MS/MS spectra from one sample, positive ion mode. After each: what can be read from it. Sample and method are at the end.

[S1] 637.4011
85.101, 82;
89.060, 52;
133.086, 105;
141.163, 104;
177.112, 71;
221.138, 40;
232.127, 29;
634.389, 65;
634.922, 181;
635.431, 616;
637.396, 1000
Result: By mass alone: 141.163 C10H21+, 133.086 C6H13O3+, 89.060 C4H9O2+, 85.101 C6H13+. Often a marker: 133.086 (polyethylene glycol unit); isomers are possible. It comes off at 5.9 min.

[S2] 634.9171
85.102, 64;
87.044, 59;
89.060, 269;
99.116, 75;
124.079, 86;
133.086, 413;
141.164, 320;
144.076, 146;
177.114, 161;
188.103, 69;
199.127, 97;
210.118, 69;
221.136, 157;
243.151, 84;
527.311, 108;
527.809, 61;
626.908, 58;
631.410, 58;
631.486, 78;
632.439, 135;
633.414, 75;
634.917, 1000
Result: By mass alone: 144.076 C5H10N3O2+, 141.164 C10H21+, 133.086 C6H13O3+, 99.116 C7H15+, 89.060 C4H9O2+, 87.044 C4H7O2+. Often a marker: 133.086 (polyethylene glycol unit), 89.060 (polyethylene glycol unit); isomers are possible. It comes off at 5.9 min.

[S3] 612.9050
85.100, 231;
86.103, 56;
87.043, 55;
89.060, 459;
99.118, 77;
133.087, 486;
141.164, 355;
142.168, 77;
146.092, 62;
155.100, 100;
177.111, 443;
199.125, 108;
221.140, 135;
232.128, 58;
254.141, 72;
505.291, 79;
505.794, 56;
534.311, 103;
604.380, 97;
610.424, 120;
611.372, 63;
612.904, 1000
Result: By mass alone: 89.060 C4H9O2+, 87.043 C4H7O2+, 85.100 C6H13+. Often a marker: 89.060 (polyethylene glycol unit); isomers are possible. It comes off at 5.9 min.
